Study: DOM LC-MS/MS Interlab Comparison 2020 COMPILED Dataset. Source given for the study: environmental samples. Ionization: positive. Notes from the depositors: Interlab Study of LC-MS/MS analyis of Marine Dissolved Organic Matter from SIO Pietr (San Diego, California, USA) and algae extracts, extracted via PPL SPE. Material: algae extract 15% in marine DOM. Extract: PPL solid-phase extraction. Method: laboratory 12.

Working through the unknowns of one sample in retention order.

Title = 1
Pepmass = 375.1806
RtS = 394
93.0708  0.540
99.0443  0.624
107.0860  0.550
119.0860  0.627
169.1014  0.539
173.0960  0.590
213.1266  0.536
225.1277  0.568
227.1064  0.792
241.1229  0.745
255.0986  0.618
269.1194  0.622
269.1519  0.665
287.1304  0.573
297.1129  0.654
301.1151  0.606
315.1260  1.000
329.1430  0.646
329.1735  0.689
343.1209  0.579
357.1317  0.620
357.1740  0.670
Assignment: C21H27O6+; most likely C21H26O6 as [M+H]+. No structure assigned. A better scan would help confirm this.
Assigned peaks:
- 93.0708 = C7H9+
- 99.0443 = C5H7O2+
- 107.0860 = C8H11+
- 119.0860 = C9H11+
- 169.1014 = C13H13+
- 173.0960 = C12H13O+
- 225.1277 = C16H17O+
- 227.1064 = C15H15O2+
- 241.1229 = C16H17O2+
- 297.1129 = C18H17O4+ (C3H10O2 lost)

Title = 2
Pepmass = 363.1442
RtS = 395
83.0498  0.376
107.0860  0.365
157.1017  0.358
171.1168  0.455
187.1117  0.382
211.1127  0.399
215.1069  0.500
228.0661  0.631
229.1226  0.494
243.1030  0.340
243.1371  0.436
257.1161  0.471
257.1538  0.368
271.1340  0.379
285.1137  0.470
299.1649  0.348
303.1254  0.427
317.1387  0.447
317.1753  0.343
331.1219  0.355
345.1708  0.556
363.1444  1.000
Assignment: C19H23O7+; most likely C19H22O7 as [M+H]+. No structure assigned.
Candidates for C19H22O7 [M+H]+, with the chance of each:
- Nagilactone C, CC(C)c1oc(=O)cc2c1C(O)C1OC(=O)C3(C)C(O)C4OC4C2(C)C13 (14%)
- CC1C(=O)OC2CC34C5OC(=O)C3(OC3OC(=O)C(C)C34C(C)C5C)C21 (4%)
- other (82%)
Assigned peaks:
- 83.0498 = C5H7O+
- 107.0860 = C8H11+
- 157.1017 = C12H13+
- 171.1168 = C13H15+
- 187.1117 = C13H15O+
- 211.1127 = C15H15O+
- 215.1069 = C14H15O2+
- 229.1226 = C15H17O2+
- 243.1030 = C15H15O3+
- 257.1538 = C17H21O2+
- 271.1340 = C17H19O3+ (C2H4O4 lost)
- 285.1137 = C17H17O4+ (C2H6O3 lost)
- 317.1387 = C18H21O5+ (CH2O2 lost)
- 363.1444 = C19H23O7+ (precursor)

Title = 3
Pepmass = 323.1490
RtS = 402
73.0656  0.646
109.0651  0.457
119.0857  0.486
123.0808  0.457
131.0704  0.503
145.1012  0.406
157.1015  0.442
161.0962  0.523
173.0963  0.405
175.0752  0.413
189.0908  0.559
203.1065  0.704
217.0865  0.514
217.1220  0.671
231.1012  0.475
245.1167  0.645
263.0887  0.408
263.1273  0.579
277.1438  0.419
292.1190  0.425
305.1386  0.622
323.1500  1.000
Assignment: C17H23O6+; most likely C17H22O6 as [M+H]+. No structure assigned.
Assigned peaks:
- 73.0656 = C4H9O+
- 109.0651 = C7H9O+
- 119.0857 = C9H11+
- 131.0704 = C6H11O3+
- 145.1012 = C11H13+
- 157.1015 = C12H13+
- 161.0962 = C11H13O+
- 173.0963 = C12H13O+
- 175.0752 = C11H11O2+
- 189.0908 = C12H13O2+
- 203.1065 = C13H15O2+
- 217.0865 = C13H13O3+
- 217.1220 = C14H17O2+
- 277.1438 = C16H21O4+ (CH2O2 lost)
- 305.1386 = C17H21O5+ (H2O lost)
- 323.1500 = C17H23O6+ (precursor)

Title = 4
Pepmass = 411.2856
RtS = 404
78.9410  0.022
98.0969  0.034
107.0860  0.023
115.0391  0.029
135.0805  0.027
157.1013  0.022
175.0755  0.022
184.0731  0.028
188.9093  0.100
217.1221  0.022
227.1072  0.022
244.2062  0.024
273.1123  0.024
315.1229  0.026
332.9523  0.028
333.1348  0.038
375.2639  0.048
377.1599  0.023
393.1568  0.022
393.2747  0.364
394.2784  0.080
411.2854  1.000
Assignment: C22H39N2O5+; most likely C22H38N2O5 as [M+H]+. No structure assigned.
Assigned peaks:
- 98.0969 = C6H12N+
- 107.0860 = C8H11+
- 115.0391 = C5H7O3+
- 135.0805 = C9H11O+
- 157.1013 = C12H13+
- 175.0755 = C11H11O2+
- 217.1221 = C14H17O2+
- 244.2062 = C17H26N+
- 393.2747 = C22H37N2O4+ (H2O lost)
- 411.2854 = C22H39N2O5+ (precursor)

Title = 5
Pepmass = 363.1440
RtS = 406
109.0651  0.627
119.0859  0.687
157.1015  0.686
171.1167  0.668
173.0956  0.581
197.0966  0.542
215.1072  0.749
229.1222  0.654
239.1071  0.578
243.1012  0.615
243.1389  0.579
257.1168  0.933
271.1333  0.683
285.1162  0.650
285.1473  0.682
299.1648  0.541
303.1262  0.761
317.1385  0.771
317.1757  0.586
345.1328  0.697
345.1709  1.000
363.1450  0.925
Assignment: C19H23O7+; most likely C19H22O7 as [M+H]+. No structure assigned.
Assigned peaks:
- 109.0651 = C7H9O+
- 119.0859 = C9H11+
- 157.1015 = C12H13+
- 171.1167 = C13H15+
- 197.0966 = C14H13O+
- 215.1072 = C14H15O2+
- 229.1222 = C15H17O2+
- 239.1071 = C16H15O2+
- 243.1389 = C16H19O2+
- 271.1333 = C17H19O3+ (C2H4O4 lost)
- 317.1385 = C18H21O5+ (CH2O2 lost)
- 363.1450 = C19H23O7+ (precursor)

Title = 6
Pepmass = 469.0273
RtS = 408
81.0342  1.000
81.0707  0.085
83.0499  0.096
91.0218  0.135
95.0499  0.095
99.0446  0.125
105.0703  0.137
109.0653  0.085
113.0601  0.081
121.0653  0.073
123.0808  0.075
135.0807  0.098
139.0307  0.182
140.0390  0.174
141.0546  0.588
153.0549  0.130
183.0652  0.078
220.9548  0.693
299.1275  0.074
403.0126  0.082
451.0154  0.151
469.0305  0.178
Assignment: Small ions: 153.0549 C8H9O3+, 135.0807 C9H11O+, 121.0653 C8H9O+, 113.0601 C6H9O2+, 109.0653 C7H9O+, 105.0703 C8H9+, 99.0446 C5H7O2+, 95.0499 C6H7O+, 83.0499 C5H7O+, 81.0707 C6H9+, 81.0342 C5H5O+. Formula: undetermined. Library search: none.

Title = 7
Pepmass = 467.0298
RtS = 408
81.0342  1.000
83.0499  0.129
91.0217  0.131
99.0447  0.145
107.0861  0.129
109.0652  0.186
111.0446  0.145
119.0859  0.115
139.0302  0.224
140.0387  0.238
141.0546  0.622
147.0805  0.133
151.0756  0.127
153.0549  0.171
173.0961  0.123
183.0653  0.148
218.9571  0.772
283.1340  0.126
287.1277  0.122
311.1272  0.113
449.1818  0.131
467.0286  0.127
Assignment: Small ions: 153.0549 C8H9O3+, 119.0859 C9H11+, 111.0446 C6H7O2+, 109.0652 C7H9O+, 107.0861 C8H11+, 99.0447 C5H7O2+, 83.0499 C5H7O+, 81.0342 C5H5O+. Tentative formulas, best first: C18H16N2O9PS+ (score 0.14, explains 88%). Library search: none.

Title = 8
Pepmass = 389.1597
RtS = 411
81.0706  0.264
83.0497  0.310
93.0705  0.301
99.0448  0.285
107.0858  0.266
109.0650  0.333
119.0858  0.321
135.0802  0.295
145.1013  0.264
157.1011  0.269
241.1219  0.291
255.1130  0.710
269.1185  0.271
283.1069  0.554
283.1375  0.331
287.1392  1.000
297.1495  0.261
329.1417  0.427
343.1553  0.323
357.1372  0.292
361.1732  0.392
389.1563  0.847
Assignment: Losses from the precursor: CH2O2 to 343.1553. Small ions: 157.1011 C12H13+, 145.1013 C11H13+, 119.0858 C9H11+, 109.0650 C7H9O+, 107.0858 C8H11+, 99.0448 C5H7O2+, 93.0705 C7H9+, 83.0497 C5H7O+, 81.0706 C6H9+. Formula: undetermined. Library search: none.

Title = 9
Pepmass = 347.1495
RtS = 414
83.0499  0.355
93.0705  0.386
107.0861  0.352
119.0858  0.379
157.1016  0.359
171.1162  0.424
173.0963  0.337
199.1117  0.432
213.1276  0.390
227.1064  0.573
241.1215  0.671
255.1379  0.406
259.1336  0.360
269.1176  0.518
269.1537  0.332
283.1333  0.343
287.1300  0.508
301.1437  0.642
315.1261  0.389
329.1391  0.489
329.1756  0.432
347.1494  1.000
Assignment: C19H23O6+; most likely C19H22O6 as [M+H]+. No structure assigned.
Assigned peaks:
- 83.0499 = C5H7O+
- 93.0705 = C7H9+
- 107.0861 = C8H11+
- 119.0858 = C9H11+
- 157.1016 = C12H13+
- 173.0963 = C12H13O+
- 199.1117 = C14H15O+
- 213.1276 = C15H17O+
- 227.1064 = C15H15O2+
- 255.1379 = C17H19O2+ (C2H4O4 lost)
- 259.1336 = C16H19O3+ (C3H4O3 lost)
- 269.1176 = C17H17O3+ (C2H6O3 lost)
- 269.1537 = C18H21O2+ (CH2O4 lost)
- 283.1333 = C18H19O3+ (CH2O2 + H2O lost)
- 301.1437 = C18H21O4+ (CH2O2 lost)
- 329.1391 = C19H21O5+ (H2O lost)
- 347.1494 = C19H23O6+ (precursor)

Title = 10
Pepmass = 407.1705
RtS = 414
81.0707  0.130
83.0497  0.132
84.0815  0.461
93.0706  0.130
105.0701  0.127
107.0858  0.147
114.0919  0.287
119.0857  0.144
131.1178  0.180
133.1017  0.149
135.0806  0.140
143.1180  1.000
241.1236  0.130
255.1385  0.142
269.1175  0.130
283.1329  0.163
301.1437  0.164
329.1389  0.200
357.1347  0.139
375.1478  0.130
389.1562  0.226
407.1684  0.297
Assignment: Small ions: 143.1180 C7H15N2O+, 135.0806 C9H11O+, 119.0857 C9H11+, 114.0919 C6H12NO+, 107.0858 C8H11+, 105.0701 C8H9+, 93.0706 C7H9+, 84.0815 C5H10N+, 83.0497 C5H7O+, 81.0707 C6H9+. Commonly read as 84.0815 (lysine or pipecolate immonium), though other structures fit. Tentative formulas, best first: C22H23N4O4+ (score 0.08, explains 95%). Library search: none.

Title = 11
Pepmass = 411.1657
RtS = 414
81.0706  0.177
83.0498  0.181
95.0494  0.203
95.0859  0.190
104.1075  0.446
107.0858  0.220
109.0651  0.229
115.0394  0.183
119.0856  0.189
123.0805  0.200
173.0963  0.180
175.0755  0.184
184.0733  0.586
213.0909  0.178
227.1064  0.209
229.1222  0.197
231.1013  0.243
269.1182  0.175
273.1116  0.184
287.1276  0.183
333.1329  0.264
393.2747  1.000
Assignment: Small ions: 119.0856 C9H11+, 115.0394 C5H7O3+, 109.0651 C7H9O+, 107.0858 C8H11+, 104.1075 C5H14NO+, 95.0859 C7H11+, 95.0494 C6H7O+, 83.0498 C5H7O+, 81.0706 C6H9+. Commonly read as 104.1075 (choline), though other structures fit. Formula: undetermined. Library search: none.

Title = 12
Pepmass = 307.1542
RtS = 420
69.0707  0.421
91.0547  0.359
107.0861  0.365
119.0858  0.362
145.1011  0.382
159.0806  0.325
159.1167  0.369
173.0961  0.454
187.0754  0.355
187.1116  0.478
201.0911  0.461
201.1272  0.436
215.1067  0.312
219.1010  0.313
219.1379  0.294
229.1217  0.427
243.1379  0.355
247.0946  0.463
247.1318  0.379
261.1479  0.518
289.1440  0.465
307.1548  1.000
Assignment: C17H23O5+; most likely C17H22O5 as [M+H]+. No structure assigned.
Assigned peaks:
- 69.0707 = C5H9+
- 91.0547 = C7H7+
- 107.0861 = C8H11+
- 119.0858 = C9H11+
- 145.1011 = C11H13+
- 159.0806 = C11H11O+
- 159.1167 = C12H15+
- 173.0961 = C12H13O+
- 187.0754 = C12H11O2+
- 187.1116 = C13H15O+
- 201.0911 = C13H13O2+
- 201.1272 = C14H17O+
- 215.1067 = C14H15O2+ (C3H8O3 lost)
- 219.1379 = C14H19O2+ (C3H4O3 lost)
- 243.1379 = C16H19O2+ (CH2O2 + H2O lost)
- 289.1440 = C17H21O4+ (H2O lost)
- 307.1548 = C17H23O5+ (precursor)

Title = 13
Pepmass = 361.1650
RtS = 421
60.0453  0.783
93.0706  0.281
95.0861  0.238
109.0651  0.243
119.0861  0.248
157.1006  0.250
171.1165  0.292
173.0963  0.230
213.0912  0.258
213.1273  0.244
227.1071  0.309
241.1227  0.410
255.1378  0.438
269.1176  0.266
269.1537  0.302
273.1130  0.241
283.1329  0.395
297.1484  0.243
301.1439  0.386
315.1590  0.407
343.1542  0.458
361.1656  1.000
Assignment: C20H25O6+; most likely C20H24O6 as [M+H]+. No structure assigned.
Assigned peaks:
- 93.0706 = C7H9+
- 95.0861 = C7H11+
- 109.0651 = C7H9O+
- 119.0861 = C9H11+
- 171.1165 = C13H15+
- 173.0963 = C12H13O+
- 213.0912 = C14H13O2+
- 213.1273 = C15H17O+
- 227.1071 = C15H15O2+
- 241.1227 = C16H17O2+
- 255.1378 = C17H19O2+
- 269.1176 = C17H17O3+ (C3H8O3 lost)
- 269.1537 = C18H21O2+ (C2H4O4 lost)
- 273.1130 = C16H17O4+ (C4H8O2 lost)
- 283.1329 = C18H19O3+ (C2H6O3 lost)
- 297.1484 = C19H21O3+ (CH2O2 + H2O lost)
- 301.1439 = C18H21O4+ (C2H4O2 lost)
- 315.1590 = C19H23O4+ (CH2O2 lost)
- 343.1542 = C20H23O5+ (H2O lost)
- 361.1656 = C20H25O6+ (precursor)

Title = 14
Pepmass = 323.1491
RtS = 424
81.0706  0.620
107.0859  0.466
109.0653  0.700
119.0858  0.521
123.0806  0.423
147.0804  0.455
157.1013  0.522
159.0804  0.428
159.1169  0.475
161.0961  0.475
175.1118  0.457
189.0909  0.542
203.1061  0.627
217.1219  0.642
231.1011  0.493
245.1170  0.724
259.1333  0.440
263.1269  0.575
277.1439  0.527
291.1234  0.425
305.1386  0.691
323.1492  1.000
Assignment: C17H23O6+; most likely C17H22O6 as [M+H]+. No structure assigned.
Assigned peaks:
- 81.0706 = C6H9+
- 107.0859 = C8H11+
- 109.0653 = C7H9O+
- 119.0858 = C9H11+
- 147.0804 = C10H11O+
- 157.1013 = C12H13+
- 159.0804 = C11H11O+
- 159.1169 = C12H15+
- 161.0961 = C11H13O+
- 175.1118 = C12H15O+
- 189.0909 = C12H13O2+
- 245.1170 = C15H17O3+ (C2H6O3 lost)
- 259.1333 = C16H19O3+ (CH2O2 + H2O lost)
- 277.1439 = C16H21O4+ (CH2O2 lost)
- 291.1234 = C16H19O5+ (CH4O lost)
- 305.1386 = C17H21O5+ (H2O lost)
- 323.1492 = C17H23O6+ (precursor)

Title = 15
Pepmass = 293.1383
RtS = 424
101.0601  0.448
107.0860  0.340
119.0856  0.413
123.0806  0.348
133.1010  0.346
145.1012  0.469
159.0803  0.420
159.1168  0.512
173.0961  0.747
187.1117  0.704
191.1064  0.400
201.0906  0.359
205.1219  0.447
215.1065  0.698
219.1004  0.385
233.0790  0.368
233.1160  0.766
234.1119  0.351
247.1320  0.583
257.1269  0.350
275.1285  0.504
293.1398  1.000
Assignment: Ion formula C16H21O5+; adduct and structure open.
Assigned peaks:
- 101.0601 = C5H9O2+
- 107.0860 = C8H11+
- 119.0856 = C9H11+
- 145.1012 = C11H13+
- 159.0803 = C11H11O+
- 159.1168 = C12H15+
- 173.0961 = C12H13O+
- 187.1117 = C13H15O+
- 191.1064 = C12H15O2+
- 215.1065 = C14H15O2+ (C2H6O3 lost)
- 275.1285 = C16H19O4+ (H2O lost)
- 293.1398 = C16H21O5+ (precursor)

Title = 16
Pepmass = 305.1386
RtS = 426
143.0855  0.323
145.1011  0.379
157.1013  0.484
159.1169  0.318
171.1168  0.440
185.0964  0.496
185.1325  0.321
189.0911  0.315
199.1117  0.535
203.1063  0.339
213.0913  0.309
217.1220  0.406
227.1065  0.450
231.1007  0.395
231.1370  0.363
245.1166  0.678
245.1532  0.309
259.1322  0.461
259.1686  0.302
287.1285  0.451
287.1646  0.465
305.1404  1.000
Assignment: Ion formula C17H21O5+; adduct and structure open.
Assigned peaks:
- 143.0855 = C11H11+
- 145.1011 = C11H13+
- 157.1013 = C12H13+
- 159.1169 = C12H15+
- 171.1168 = C13H15+
- 185.0964 = C13H13O+
- 185.1325 = C14H17+
- 189.0911 = C12H13O2+
- 199.1117 = C14H15O+
- 203.1063 = C13H15O2+
- 213.0913 = C14H13O2+ (C3H8O3 lost)
- 217.1220 = C14H17O2+ (C3H4O3 lost)
- 227.1065 = C15H15O2+ (C2H6O3 lost)
- 287.1285 = C17H19O4+ (H2O lost)
- 305.1404 = C17H21O5+ (precursor)

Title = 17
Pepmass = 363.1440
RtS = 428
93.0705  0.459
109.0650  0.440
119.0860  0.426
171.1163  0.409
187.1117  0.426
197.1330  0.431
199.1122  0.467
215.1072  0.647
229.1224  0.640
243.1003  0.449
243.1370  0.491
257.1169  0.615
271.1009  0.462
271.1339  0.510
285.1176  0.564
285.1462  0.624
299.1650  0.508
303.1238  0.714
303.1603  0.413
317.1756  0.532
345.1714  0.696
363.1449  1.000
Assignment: C19H23O7+; most likely C19H22O7 as [M+H]+. No structure assigned.
Candidates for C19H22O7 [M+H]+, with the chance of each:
- Nagilactone C, CC(C)c1oc(=O)cc2c1C(O)C1OC(=O)C3(C)C(O)C4OC4C2(C)C13 (14%)
- CC1C(=O)OC2CC34C5OC(=O)C3(OC3OC(=O)C(C)C34C(C)C5C)C21 (4%)
- other (82%)
Assigned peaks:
- 93.0705 = C7H9+
- 109.0650 = C7H9O+
- 119.0860 = C9H11+
- 187.1117 = C13H15O+
- 197.1330 = C15H17+
- 199.1122 = C14H15O+
- 215.1072 = C14H15O2+
- 229.1224 = C15H17O2+
- 271.1339 = C17H19O3+ (C2H4O4 lost)
- 303.1238 = C17H19O5+ (C2H4O2 lost)
- 363.1449 = C19H23O7+ (precursor)

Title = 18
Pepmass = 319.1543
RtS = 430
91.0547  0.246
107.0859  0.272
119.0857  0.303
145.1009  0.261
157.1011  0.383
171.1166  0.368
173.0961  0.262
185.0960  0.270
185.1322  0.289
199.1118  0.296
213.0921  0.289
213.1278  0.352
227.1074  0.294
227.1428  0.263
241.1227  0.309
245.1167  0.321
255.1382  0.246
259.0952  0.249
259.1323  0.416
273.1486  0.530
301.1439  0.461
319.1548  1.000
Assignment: C18H23O5+; most likely C18H22O5 as [M+H]+. No structure assigned.
Assigned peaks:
- 91.0547 = C7H7+
- 107.0859 = C8H11+
- 119.0857 = C9H11+
- 145.1009 = C11H13+
- 157.1011 = C12H13+
- 171.1166 = C13H15+
- 173.0961 = C12H13O+
- 185.0960 = C13H13O+
- 185.1322 = C14H17+
- 199.1118 = C14H15O+
- 213.0921 = C14H13O2+
- 213.1278 = C15H17O+
- 227.1074 = C15H15O2+ (C3H8O3 lost)
- 227.1428 = C16H19O+ (C2H4O4 lost)
- 241.1227 = C16H17O2+ (C2H6O3 lost)
- 255.1382 = C17H19O2+ (CH2O2 + H2O lost)
- 273.1486 = C17H21O3+ (CH2O2 lost)
- 301.1439 = C18H21O4+ (H2O lost)
- 319.1548 = C18H23O5+ (precursor)

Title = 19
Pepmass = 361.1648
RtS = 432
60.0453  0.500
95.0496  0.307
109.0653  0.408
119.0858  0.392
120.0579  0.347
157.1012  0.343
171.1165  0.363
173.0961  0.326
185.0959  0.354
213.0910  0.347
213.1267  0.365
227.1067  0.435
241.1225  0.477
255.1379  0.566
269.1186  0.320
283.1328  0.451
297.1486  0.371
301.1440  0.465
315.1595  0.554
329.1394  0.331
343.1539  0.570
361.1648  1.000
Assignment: C20H25O6+; most likely C20H24O6 as [M+H]+. No structure assigned.
Assigned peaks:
- 95.0496 = C6H7O+
- 109.0653 = C7H9O+
- 119.0858 = C9H11+
- 120.0579 = C8H8O+•
- 157.1012 = C12H13+
- 171.1165 = C13H15+
- 173.0961 = C12H13O+
- 185.0959 = C13H13O+
- 213.0910 = C14H13O2+
- 227.1067 = C15H15O2+
- 241.1225 = C16H17O2+
- 255.1379 = C17H19O2+
- 269.1186 = C17H17O3+ (C3H8O3 lost)
- 283.1328 = C18H19O3+ (C2H6O3 lost)
- 297.1486 = C19H21O3+ (CH2O2 + H2O lost)
- 301.1440 = C18H21O4+ (C2H4O2 lost)
- 315.1595 = C19H23O4+ (CH2O2 lost)
- 329.1394 = C19H21O5+ (CH4O lost)
- 343.1539 = C20H23O5+ (H2O lost)
- 361.1648 = C20H25O6+ (precursor)

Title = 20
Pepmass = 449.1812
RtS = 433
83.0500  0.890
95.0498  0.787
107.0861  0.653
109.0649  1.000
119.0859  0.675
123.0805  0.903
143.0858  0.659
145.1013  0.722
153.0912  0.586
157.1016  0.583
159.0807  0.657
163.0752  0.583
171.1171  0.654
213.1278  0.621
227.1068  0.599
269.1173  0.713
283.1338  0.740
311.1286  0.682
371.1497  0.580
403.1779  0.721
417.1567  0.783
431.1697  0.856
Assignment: C23H29O9+; most likely C23H28O9 as [M+H]+. No structure assigned.
Assigned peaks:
- 83.0500 = C5H7O+
- 95.0498 = C6H7O+
- 107.0861 = C8H11+
- 109.0649 = C7H9O+
- 119.0859 = C9H11+
- 143.0858 = C11H11+
- 145.1013 = C11H13+
- 153.0912 = C9H13O2+
- 157.1016 = C12H13+
- 159.0807 = C11H11O+
- 163.0752 = C10H11O2+
- 171.1171 = C13H15+
- 213.1278 = C15H17O+
- 227.1068 = C15H15O2+
- 269.1173 = C17H17O3+
- 283.1338 = C18H19O3+
- 311.1286 = C19H19O4+
- 371.1497 = C21H23O6+ (C2H6O3 lost)
- 403.1779 = C22H27O7+ (CH2O2 lost)
- 417.1567 = C22H25O8+ (CH4O lost)

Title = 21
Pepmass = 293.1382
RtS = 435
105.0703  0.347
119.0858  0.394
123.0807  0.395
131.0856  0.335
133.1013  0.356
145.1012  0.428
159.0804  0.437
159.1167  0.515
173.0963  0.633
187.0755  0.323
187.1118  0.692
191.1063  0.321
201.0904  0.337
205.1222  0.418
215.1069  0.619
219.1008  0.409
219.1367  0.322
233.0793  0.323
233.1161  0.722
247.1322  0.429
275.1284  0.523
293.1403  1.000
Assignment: Ion formula C16H21O5+; adduct and structure open.
Assigned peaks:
- 105.0703 = C8H9+
- 119.0858 = C9H11+
- 131.0856 = C10H11+
- 145.1012 = C11H13+
- 159.0804 = C11H11O+
- 159.1167 = C12H15+
- 173.0963 = C12H13O+
- 187.0755 = C12H11O2+
- 187.1118 = C13H15O+
- 191.1063 = C12H15O2+
- 205.1222 = C13H17O2+ (C3H4O3 lost)
- 215.1069 = C14H15O2+ (C2H6O3 lost)
- 275.1284 = C16H19O4+ (H2O lost)
- 293.1403 = C16H21O5+ (precursor)

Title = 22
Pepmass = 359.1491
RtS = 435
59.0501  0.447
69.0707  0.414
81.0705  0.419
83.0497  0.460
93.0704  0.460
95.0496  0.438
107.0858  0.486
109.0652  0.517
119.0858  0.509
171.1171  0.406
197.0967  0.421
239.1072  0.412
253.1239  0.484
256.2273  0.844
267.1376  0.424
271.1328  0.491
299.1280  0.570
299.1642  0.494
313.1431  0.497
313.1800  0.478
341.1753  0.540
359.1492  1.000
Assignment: C20H23O6+; most likely C20H22O6 as [M+H]+. No structure assigned.
Assigned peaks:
- 59.0501 = C3H7O+
- 69.0707 = C5H9+
- 81.0705 = C6H9+
- 83.0497 = C5H7O+
- 93.0704 = C7H9+
- 95.0496 = C6H7O+
- 107.0858 = C8H11+
- 109.0652 = C7H9O+
- 119.0858 = C9H11+
- 171.1171 = C13H15+
- 197.0967 = C14H13O+
- 239.1072 = C16H15O2+
- 253.1239 = C17H17O2+
- 271.1328 = C17H19O3+ (C3H4O3 lost)
- 299.1280 = C18H19O4+ (C2H4O2 lost)
- 359.1492 = C20H23O6+ (precursor)
